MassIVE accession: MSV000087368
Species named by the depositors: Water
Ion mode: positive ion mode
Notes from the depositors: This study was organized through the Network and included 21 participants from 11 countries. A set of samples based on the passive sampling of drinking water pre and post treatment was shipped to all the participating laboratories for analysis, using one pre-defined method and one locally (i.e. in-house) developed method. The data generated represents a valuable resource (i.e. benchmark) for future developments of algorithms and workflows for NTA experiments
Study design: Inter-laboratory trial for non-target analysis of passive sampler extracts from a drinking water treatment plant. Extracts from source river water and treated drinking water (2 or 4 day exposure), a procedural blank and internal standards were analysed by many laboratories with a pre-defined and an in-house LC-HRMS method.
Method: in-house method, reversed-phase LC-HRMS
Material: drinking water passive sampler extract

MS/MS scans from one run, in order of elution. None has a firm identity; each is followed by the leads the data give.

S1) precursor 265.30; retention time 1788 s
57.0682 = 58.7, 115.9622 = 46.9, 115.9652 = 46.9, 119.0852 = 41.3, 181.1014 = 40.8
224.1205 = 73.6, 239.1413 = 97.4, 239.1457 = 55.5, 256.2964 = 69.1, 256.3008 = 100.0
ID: No confident match or formula.

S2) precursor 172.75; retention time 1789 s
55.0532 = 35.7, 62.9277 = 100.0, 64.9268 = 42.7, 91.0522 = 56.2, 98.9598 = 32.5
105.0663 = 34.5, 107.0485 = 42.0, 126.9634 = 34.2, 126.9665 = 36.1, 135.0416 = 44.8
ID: Unknown.

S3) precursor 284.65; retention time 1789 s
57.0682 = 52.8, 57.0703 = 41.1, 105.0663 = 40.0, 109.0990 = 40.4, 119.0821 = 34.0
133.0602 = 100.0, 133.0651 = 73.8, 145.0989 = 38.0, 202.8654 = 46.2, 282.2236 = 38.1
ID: Small ions: 57.0703 C4H9+.

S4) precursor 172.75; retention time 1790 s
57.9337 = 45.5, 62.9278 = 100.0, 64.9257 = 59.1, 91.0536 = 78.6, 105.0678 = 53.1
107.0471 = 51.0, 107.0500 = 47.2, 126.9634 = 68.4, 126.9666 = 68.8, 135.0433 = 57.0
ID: No annotation.

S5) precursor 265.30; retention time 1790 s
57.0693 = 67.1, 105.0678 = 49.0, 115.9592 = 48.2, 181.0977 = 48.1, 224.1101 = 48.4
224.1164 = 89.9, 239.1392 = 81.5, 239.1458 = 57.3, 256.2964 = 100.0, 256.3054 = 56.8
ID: Not annotated.

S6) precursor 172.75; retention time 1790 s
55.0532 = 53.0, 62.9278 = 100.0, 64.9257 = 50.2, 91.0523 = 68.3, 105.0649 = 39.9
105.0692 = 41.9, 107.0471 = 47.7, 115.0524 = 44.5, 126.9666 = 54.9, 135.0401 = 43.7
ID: Not annotated.

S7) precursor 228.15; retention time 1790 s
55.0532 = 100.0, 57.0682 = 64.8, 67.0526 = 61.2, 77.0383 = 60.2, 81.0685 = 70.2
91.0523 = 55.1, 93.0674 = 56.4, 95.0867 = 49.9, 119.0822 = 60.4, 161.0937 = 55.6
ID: Small ions: 77.0383 C6H5+.

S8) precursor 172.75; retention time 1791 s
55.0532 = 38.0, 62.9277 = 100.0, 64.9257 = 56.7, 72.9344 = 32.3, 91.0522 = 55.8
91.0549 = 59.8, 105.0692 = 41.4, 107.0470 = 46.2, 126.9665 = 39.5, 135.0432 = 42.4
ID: No annotation.
